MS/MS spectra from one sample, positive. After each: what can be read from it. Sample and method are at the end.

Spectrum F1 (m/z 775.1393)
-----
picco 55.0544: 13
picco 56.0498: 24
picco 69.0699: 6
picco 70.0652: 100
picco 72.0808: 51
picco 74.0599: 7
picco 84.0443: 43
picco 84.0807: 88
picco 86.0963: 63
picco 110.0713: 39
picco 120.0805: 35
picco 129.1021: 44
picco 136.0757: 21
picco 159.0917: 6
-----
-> Low-mass fragments fit 159.0917 C10H11N2+, 136.0757 C8H10NO+, 129.1021 C6H13N2O+, 120.0805 C8H10N+, 110.0713 C5H8N3+, 86.0963 C5H12N+, 84.0807 C5H10N+, 84.0443 C4H6NO+, 74.0599 C3H8NO+, 72.0808 C4H10N+, 70.0652 C4H8N+, 69.0699 C5H9+, 56.0498 C3H6N+, 55.0544 C4H7+. Commonly read as 136.0757 (tyrosine immonium), 120.0805 (phenylalanine immonium), 110.0713 (histidine immonium), though other structures fit. No formula scored well. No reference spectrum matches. RT 362 s.

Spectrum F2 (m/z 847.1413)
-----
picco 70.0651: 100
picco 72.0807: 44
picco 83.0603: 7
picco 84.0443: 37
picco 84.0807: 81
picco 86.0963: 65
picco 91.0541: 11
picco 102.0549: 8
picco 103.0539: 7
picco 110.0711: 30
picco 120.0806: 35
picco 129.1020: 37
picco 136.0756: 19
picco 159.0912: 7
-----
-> Low-mass fragments fit 159.0912 C10H11N2+, 136.0756 C8H10NO+, 129.1020 C6H13N2O+, 120.0806 C8H10N+, 110.0711 C5H8N3+, 103.0539 C8H7+, 102.0549 C4H8NO2+, 91.0541 C7H7+, 86.0963 C5H12N+, 84.0807 C5H10N+, 84.0443 C4H6NO+, 83.0603 C4H7N2+, 72.0807 C4H10N+, 70.0651 C4H8N+. Commonly read as 136.0756 (tyrosine immonium), 120.0806 (phenylalanine immonium), 110.0711 (histidine immonium), though other structures fit. No formula scored well. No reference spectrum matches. RT 149 s.

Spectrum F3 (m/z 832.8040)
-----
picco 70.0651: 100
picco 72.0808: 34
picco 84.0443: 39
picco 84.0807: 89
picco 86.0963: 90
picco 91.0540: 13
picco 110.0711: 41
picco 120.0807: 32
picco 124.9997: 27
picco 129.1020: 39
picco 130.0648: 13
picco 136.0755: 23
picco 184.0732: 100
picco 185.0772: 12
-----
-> Low-mass fragments fit 136.0755 C8H10NO+, 130.0648 C9H8N+, 129.1020 C6H13N2O+, 120.0807 C8H10N+, 110.0711 C5H8N3+, 91.0540 C7H7+, 86.0963 C5H12N+, 84.0807 C5H10N+, 84.0443 C4H6NO+, 72.0808 C4H10N+, 70.0651 C4H8N+. Commonly read as 136.0755 (tyrosine immonium), 120.0807 (phenylalanine immonium), 110.0711 (histidine immonium), though other structures fit. No formula scored well. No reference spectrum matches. RT 355 s.

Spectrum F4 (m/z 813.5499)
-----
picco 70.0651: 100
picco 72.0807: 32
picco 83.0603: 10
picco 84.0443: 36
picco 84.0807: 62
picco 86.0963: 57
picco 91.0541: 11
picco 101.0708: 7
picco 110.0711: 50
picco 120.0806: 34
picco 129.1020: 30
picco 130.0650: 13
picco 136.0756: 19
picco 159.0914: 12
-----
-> Low-mass fragments fit 159.0914 C10H11N2+, 136.0756 C8H10NO+, 130.0650 C9H8N+, 129.1020 C6H13N2O+, 120.0806 C8H10N+, 110.0711 C5H8N3+, 101.0708 C4H9N2O+, 91.0541 C7H7+, 86.0963 C5H12N+, 84.0807 C5H10N+, 84.0443 C4H6NO+, 83.0603 C4H7N2+, 72.0807 C4H10N+, 70.0651 C4H8N+. Commonly read as 136.0756 (tyrosine immonium), 120.0806 (phenylalanine immonium), 110.0711 (histidine immonium), though other structures fit. No formula scored well. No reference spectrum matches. RT 148 s.

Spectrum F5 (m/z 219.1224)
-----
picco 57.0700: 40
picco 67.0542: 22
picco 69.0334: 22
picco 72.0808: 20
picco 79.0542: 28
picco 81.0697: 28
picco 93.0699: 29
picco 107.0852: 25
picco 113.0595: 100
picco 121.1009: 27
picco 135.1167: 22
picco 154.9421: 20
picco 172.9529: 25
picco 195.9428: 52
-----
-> Precursor loses C6H10O5 to 57.0700. Low-mass fragments fit 113.0595 C6H9O2+, 81.0697 C6H9+, 72.0808 C4H10N+, 69.0334 C4H5O+, 67.0542 C5H7+, 57.0700 C4H9+. No formula scored well. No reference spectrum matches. RT 429 s.

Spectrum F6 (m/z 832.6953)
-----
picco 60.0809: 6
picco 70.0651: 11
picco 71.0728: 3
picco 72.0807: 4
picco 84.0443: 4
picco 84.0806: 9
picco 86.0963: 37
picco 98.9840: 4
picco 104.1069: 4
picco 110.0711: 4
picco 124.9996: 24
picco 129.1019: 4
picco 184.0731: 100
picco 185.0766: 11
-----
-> Low-mass fragments fit 86.0963 C5H12N+, 84.0806 C5H10N+, 70.0651 C4H8N+, 60.0809 C3H10N+. No formula scored well. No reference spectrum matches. RT 345 s.

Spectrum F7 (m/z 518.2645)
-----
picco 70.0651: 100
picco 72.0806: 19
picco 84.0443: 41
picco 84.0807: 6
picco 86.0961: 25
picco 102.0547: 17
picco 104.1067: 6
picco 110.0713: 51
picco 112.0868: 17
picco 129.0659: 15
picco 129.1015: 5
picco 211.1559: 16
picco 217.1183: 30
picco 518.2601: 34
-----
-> Low-mass fragments fit 129.1015 C6H13N2O+, 129.0659 C5H9N2O2+, 112.0868 C5H10N3+, 110.0713 C5H8N3+, 104.1067 C5H14NO+, 102.0547 C4H8NO2+, 86.0961 C5H12N+, 84.0807 C5H10N+, 84.0443 C4H6NO+, 72.0806 C4H10N+, 70.0651 C4H8N+. Commonly read as 110.0713 (histidine immonium), 86.0961 (leucine or isoleucine immonium), 84.0443 (glutamate or glutamine fragment), though other structures fit. Tentative formulas, best first: C30H36N3O5+ 0.08. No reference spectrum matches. RT 91 s.

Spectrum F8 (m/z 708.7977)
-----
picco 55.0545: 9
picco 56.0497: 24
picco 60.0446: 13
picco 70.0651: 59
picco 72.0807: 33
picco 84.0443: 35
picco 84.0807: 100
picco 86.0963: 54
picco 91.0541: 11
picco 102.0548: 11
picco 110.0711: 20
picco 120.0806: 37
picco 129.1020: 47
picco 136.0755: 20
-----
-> Low-mass fragments fit 136.0755 C8H10NO+, 129.1020 C6H13N2O+, 120.0806 C8H10N+, 110.0711 C5H8N3+, 102.0548 C4H8NO2+, 91.0541 C7H7+, 86.0963 C5H12N+, 84.0807 C5H10N+, 84.0443 C4H6NO+, 72.0807 C4H10N+, 70.0651 C4H8N+, 60.0446 C2H6NO+, 56.0497 C3H6N+, 55.0545 C4H7+. Commonly read as 136.0755 (tyrosine immonium), 120.0806 (phenylalanine immonium), 110.0711 (histidine immonium), though other structures fit. No formula scored well. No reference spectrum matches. RT 153 s.

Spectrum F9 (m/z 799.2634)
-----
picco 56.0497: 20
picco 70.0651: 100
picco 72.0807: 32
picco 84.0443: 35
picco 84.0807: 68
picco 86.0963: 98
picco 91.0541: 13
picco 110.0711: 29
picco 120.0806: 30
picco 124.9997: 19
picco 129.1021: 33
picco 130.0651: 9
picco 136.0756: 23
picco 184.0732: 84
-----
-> Low-mass fragments fit 136.0756 C8H10NO+, 130.0651 C9H8N+, 129.1021 C6H13N2O+, 120.0806 C8H10N+, 110.0711 C5H8N3+, 91.0541 C7H7+, 86.0963 C5H12N+, 84.0807 C5H10N+, 84.0443 C4H6NO+, 72.0807 C4H10N+, 70.0651 C4H8N+, 56.0497 C3H6N+. Commonly read as 136.0756 (tyrosine immonium), 120.0806 (phenylalanine immonium), 110.0711 (histidine immonium), though other structures fit. No formula scored well. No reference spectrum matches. RT 346 s.

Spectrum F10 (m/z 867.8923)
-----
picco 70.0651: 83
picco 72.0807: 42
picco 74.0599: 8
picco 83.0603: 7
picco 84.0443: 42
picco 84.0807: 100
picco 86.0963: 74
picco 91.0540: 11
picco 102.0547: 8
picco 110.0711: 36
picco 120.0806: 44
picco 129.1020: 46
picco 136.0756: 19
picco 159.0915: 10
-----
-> Low-mass fragments fit 159.0915 C10H11N2+, 136.0756 C8H10NO+, 129.1020 C6H13N2O+, 120.0806 C8H10N+, 110.0711 C5H8N3+, 102.0547 C4H8NO2+, 91.0540 C7H7+, 86.0963 C5H12N+, 84.0807 C5H10N+, 84.0443 C4H6NO+, 83.0603 C4H7N2+, 74.0599 C3H8NO+, 72.0807 C4H10N+, 70.0651 C4H8N+. Commonly read as 136.0756 (tyrosine immonium), 120.0806 (phenylalanine immonium), 110.0711 (histidine immonium), though other structures fit. No formula scored well. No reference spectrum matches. RT 354 s.

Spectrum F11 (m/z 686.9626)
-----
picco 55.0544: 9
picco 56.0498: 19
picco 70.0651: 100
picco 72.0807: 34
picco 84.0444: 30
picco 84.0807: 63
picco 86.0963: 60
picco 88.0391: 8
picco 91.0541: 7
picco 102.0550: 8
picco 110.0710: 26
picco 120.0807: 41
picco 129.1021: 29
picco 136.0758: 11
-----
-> Low-mass fragments fit 136.0758 C8H10NO+, 129.1021 C6H13N2O+, 120.0807 C8H10N+, 110.0710 C5H8N3+, 102.0550 C4H8NO2+, 91.0541 C7H7+, 88.0391 C3H6NO2+, 86.0963 C5H12N+, 84.0807 C5H10N+, 84.0444 C4H6NO+, 72.0807 C4H10N+, 70.0651 C4H8N+, 56.0498 C3H6N+, 55.0544 C4H7+. Commonly read as 120.0807 (phenylalanine immonium), 110.0710 (histidine immonium), 86.0963 (leucine or isoleucine immonium), though other structures fit. No formula scored well. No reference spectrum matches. RT 148 s.

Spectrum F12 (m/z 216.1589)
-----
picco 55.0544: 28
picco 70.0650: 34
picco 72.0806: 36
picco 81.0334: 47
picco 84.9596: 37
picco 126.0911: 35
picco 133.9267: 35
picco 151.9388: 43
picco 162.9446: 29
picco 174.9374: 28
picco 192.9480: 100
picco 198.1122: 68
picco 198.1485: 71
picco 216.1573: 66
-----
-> Likely formula C11H21NO3 ([M+H]+, ion C11H22NO3+). RT 429 s.

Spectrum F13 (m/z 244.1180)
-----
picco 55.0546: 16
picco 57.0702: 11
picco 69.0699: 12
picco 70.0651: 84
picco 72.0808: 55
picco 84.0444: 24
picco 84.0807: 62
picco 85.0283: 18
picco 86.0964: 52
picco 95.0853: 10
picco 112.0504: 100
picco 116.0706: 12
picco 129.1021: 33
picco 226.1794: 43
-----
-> Best ion formula, uncertain: C11H18NO5+. This ion alone may not settle the call. (p = 0.86). RT 63 s.
Peaks: m/z 55.0546 C4H7+ | m/z 57.0702 C4H9+ | m/z 69.0699 C5H9+ | m/z 70.0651 C4H8N+ | m/z 72.0808 C4H10N+ | m/z 84.0444 C4H6NO+ | m/z 84.0807 C5H10N+ | m/z 85.0283 C4H5O2+ | m/z 86.0964 C5H12N+ | m/z 95.0853 C7H11+ | m/z 116.0706 C5H10NO2+

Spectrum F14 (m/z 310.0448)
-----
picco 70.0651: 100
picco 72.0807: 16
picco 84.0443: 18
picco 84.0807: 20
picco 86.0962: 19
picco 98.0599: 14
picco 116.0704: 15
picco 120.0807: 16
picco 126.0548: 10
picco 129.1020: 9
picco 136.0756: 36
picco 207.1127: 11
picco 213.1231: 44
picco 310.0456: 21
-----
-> Low-mass fragments fit 129.1020 C6H13N2O+, 126.0548 C6H8NO2+, 116.0704 C5H10NO2+, 98.0599 C5H8NO+, 86.0962 C5H12N+, 84.0807 C5H10N+, 84.0443 C4H6NO+, 72.0807 C4H10N+, 70.0651 C4H8N+. Commonly read as 86.0962 (leucine or isoleucine immonium), 84.0807 (lysine or pipecolate immonium), 84.0443 (glutamate or glutamine fragment), though other structures fit. No formula scored well. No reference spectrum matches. RT 28 s.

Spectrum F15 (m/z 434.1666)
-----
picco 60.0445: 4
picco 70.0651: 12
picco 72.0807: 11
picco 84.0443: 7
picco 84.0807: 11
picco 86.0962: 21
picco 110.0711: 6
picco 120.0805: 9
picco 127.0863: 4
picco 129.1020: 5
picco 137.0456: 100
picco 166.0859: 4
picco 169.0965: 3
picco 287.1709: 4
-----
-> Low-mass fragments fit 137.0456 C5H5N4O+, 129.1020 C6H13N2O+, 120.0805 C8H10N+, 110.0711 C5H8N3+, 86.0962 C5H12N+, 84.0807 C5H10N+, 84.0443 C4H6NO+, 72.0807 C4H10N+, 70.0651 C4H8N+. Commonly read as 86.0962 (leucine or isoleucine immonium), though other structures fit. Tentative formulas, best first: C19H24N5O7+ 0.22. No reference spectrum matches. RT 30 s.

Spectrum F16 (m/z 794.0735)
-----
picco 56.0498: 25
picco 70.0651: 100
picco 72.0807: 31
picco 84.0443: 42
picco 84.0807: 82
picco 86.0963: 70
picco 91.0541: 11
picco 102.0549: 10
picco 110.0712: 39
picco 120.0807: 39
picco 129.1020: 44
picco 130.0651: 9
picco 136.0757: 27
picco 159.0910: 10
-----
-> Low-mass fragments fit 159.0910 C10H11N2+, 136.0757 C8H10NO+, 130.0651 C9H8N+, 129.1020 C6H13N2O+, 120.0807 C8H10N+, 110.0712 C5H8N3+, 102.0549 C4H8NO2+, 91.0541 C7H7+, 86.0963 C5H12N+, 84.0807 C5H10N+, 84.0443 C4H6NO+, 72.0807 C4H10N+, 70.0651 C4H8N+, 56.0498 C3H6N+. Commonly read as 136.0757 (tyrosine immonium), 120.0807 (phenylalanine immonium), 110.0712 (histidine immonium), though other structures fit. No formula scored well. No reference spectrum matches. RT 354 s.

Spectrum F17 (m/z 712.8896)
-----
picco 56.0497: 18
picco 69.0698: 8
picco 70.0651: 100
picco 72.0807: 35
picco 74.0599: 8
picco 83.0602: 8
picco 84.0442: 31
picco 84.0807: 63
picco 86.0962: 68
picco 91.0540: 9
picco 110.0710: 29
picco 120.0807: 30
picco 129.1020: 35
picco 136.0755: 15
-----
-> Low-mass fragments fit 136.0755 C8H10NO+, 129.1020 C6H13N2O+, 120.0807 C8H10N+, 110.0710 C5H8N3+, 91.0540 C7H7+, 86.0962 C5H12N+, 84.0807 C5H10N+, 84.0442 C4H6NO+, 83.0602 C4H7N2+, 74.0599 C3H8NO+, 72.0807 C4H10N+, 70.0651 C4H8N+, 69.0698 C5H9+, 56.0497 C3H6N+. Commonly read as 136.0755 (tyrosine immonium), 120.0807 (phenylalanine immonium), 110.0710 (histidine immonium), though other structures fit. No formula scored well. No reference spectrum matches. RT 148 s.

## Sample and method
Organism or sample type: Mus musculus
MS platform: Q Exactive
Study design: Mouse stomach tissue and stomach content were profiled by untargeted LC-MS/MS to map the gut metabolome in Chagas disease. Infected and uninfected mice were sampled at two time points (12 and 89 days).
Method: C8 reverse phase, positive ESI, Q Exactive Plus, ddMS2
Material: stomach tissue
Stomach position: middle
Health: uninfected
Time: 89 days
Study: Mice GIMap Stomach Positive
